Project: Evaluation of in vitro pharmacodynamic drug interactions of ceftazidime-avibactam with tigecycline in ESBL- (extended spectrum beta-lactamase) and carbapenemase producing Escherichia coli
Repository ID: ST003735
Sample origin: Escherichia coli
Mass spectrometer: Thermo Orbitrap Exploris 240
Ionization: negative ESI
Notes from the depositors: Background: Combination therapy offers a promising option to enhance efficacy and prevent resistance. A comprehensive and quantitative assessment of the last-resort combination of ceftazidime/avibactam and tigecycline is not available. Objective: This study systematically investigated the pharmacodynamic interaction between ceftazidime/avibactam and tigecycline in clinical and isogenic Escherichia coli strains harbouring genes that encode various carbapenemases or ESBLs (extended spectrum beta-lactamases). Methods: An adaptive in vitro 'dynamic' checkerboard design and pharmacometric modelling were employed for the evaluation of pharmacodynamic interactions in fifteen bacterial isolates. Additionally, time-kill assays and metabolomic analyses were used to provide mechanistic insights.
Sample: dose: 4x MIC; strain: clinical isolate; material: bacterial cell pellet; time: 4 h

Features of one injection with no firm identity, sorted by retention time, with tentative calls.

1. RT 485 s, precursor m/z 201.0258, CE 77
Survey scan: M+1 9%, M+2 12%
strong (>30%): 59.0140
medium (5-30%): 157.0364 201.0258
Ranked ion formulas (unconfirmed): C5H13O4S2-, score 0.14.

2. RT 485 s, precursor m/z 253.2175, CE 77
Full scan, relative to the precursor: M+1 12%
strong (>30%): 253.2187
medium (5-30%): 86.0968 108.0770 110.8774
Ion formula C16H29O2-; adduct and structure open.

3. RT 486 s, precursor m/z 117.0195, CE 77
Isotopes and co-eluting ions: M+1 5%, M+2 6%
strong (>30%): 73.0297 [C3H5O2-] 117.0197 [precursor]
medium (5-30%): 99.0088 [C4H3O3-]
Likely Succinic acid, O=C(O)CCC(=O)O (C4H6O4, [M-H]-).
Possible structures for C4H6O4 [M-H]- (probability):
Succinic acid, O=C(O)CCC(=O)O (0.78)
not listed (0.22)

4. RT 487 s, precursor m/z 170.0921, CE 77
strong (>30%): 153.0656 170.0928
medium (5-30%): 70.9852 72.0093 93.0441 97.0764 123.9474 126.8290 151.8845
Mass differences fit NH3 to 153.0656.

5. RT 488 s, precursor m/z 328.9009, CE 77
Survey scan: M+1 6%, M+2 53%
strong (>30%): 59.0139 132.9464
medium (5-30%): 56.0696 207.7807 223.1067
Probably not a sample metabolite as such: salt cluster ion, C4H9O8ClPK2-. A better scan would help confirm this.

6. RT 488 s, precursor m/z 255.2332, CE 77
strong (>30%): 59.0140 [C2H3O2-] 255.2333 [precursor]
Ion C16H31O2-, likely [M-H]- of C16H32O2; structure open. The spectrum may be mixed.
Possible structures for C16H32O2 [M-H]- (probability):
Tetradecyl acetate, CCCCCCCCCCCCCCOC(C)=O (0.28)
tetradecan-2-yl acetate, CCCCCCCCCCCCC(C)OC(C)=O (0.05)
tetradecan-7-yl acetate, CCCCCCCC(CCCCCC)OC(C)=O (0.04)
not listed (0.63)

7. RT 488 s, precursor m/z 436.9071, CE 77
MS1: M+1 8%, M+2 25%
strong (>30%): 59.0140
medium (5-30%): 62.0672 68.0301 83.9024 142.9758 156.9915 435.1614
Probably not a sample metabolite as such: salt cluster ion, C5H7O14PNa5-.

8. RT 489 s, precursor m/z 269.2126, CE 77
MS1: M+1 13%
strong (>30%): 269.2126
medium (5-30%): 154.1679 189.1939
Best ion formula, uncertain: C16H29O3-. A better scan would help confirm this.

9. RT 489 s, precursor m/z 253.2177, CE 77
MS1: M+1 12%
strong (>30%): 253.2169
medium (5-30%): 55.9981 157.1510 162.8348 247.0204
Ion formula C16H29O2-; adduct and structure open.

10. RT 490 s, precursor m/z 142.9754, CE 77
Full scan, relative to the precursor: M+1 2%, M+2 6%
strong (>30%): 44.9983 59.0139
Probably not a sample metabolite as such: salt cluster ion, C3H4O4K-.

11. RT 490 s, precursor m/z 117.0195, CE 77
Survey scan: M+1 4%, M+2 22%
strong (>30%): 73.0297 [C3H5O2-] 117.0198 [precursor]
medium (5-30%): 99.0090 [C4H3O3-]
Likely Succinic acid, O=C(O)CCC(=O)O (C4H6O4, [M-H]-).
Possible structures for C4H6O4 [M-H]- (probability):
Succinic acid, O=C(O)CCC(=O)O (0.78)
not listed (0.22)

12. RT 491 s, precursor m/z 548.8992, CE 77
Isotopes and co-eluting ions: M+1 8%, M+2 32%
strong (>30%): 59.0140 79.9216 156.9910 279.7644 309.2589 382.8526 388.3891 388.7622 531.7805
Probably not a sample metabolite as such: salt cluster ion, C6H12O18P2Na5-. A better scan would help confirm this.

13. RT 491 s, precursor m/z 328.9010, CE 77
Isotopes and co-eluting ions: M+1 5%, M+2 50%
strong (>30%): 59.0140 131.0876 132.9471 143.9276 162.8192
Probably not a sample metabolite as such: salt cluster ion, C4H9O8ClPK2-. A better scan would help confirm this.

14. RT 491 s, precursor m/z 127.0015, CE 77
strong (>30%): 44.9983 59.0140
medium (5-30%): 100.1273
Probably not a sample metabolite as such: salt cluster ion, C3H4O4Na-. A better scan would help confirm this.

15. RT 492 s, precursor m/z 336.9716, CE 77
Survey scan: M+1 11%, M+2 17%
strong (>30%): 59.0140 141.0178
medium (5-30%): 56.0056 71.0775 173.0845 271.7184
Probably not a sample metabolite as such: salt cluster ion, C8H12O8NaK2-. A better scan would help confirm this.

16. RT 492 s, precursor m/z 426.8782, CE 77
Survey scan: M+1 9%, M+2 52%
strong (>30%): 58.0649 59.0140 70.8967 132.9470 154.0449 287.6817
Best ion formula, uncertain: C16H6BrCl2O5-. A better scan would help confirm this. Some main peaks are unassigned, so the spectrum may be mixed.

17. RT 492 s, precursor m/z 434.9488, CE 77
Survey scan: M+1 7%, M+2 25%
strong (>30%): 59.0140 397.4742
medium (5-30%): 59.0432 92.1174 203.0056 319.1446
Probably not a sample metabolite as such: salt cluster ion, C8H15O12PNaK2-. A better scan would help confirm this.

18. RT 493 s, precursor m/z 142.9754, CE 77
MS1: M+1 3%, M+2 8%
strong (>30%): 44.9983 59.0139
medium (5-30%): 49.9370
Probably not a sample metabolite as such: salt cluster ion, C3H4O4K-.

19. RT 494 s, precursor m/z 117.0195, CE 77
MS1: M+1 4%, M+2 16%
strong (>30%): 73.0297 [C3H5O2-]
medium (5-30%): 99.0091 [C4H3O3-] 117.0195 [precursor]
weak (<5%): 59.0141 [C2H3O2- acetate or sugar cross-ring ion]
Likely Succinic acid, O=C(O)CCC(=O)O (C4H6O4, [M-H]-).
Possible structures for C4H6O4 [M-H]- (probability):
Succinic acid, O=C(O)CCC(=O)O (0.78)
not listed (0.22)
